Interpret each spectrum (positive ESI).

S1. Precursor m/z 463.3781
{"mz": [85.101, 111.114, 125.058, 127.075, 139.075, 153.095, 177.094, 347.332, 373.317, 417.370, 418.375, 445.369, 446.366, 463.378], "i": [3, 3, 4, 14, 31, 3, 10, 10, 3, 3, 3, 32, 3, 100], "assignment": ["C6H13+", "", "", "C7H11O2+", "C8H11O2+", "", "", "C24H43O+ loss of C5H8O3", "", "", "", "C29H49O3+ loss of H2O", "", "C29H51O4+ (precursor)"]}
Identity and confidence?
Ion formula probably C29H51O4+. A better scan would help confirm this. RT 11.8 min.

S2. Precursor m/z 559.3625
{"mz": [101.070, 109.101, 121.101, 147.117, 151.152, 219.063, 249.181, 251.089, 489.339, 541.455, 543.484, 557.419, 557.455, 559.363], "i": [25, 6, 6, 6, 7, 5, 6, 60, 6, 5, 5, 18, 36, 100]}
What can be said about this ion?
Fragments with one fitting formula: 147.117 C11H15+, 121.101 C9H13+, 109.101 C8H13+. RT 11.8 min.

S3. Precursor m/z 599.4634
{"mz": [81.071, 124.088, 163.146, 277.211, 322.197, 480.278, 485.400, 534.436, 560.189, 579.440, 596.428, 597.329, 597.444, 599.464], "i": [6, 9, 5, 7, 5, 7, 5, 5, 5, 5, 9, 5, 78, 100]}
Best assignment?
Ion formula probably C36H64NaO5+. This ion alone may not settle the call. RT 11.8 min.

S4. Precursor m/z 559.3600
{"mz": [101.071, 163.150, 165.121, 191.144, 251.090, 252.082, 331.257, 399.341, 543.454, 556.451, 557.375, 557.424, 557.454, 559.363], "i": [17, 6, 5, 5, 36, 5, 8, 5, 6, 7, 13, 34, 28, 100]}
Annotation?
Fragments with one fitting formula: 101.071 C4H9N2O+. RT 11.9 min.

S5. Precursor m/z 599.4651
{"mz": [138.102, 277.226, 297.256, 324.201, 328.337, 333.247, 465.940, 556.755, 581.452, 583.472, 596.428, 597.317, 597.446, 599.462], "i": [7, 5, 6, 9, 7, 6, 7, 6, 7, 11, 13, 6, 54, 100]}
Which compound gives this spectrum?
Ion formula probably C36H64NaO5+. This ion alone may not settle the call. RT 11.9 min.

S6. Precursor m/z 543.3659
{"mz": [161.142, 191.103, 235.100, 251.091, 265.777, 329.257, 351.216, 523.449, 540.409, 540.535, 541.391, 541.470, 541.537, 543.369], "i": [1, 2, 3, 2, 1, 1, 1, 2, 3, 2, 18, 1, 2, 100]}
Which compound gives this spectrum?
Ion formula probably C31H52NaO6+. A better scan would help confirm this. RT 11.9 min.

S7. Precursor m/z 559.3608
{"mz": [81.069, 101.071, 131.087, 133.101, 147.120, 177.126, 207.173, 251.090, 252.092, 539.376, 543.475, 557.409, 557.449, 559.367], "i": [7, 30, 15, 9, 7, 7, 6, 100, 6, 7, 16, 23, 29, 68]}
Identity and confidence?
Fragments with one fitting formula: 133.101 C10H13+, 101.071 C4H9N2O+. RT 11.9 min.

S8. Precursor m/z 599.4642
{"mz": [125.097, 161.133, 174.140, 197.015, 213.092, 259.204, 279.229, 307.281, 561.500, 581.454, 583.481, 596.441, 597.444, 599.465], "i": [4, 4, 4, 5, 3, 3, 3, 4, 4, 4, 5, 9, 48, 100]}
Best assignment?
Ion formula probably C36H64NaO5+. This ion alone may not settle the call. RT 11.9 min.

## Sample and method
Species: Mus musculus
Acquired on: maXis
This injection: strain: C57Bl/6; extract: ethanol-water (9:1); health: NASH, obesity, ABX; material: feces; treatment: high-fat diet; time: 6 months; antibiotics: ampicillin, vancomycin, neomycin, metronidazole; method: reverse phase C18, ESI positive, maXis Impact HD
Project: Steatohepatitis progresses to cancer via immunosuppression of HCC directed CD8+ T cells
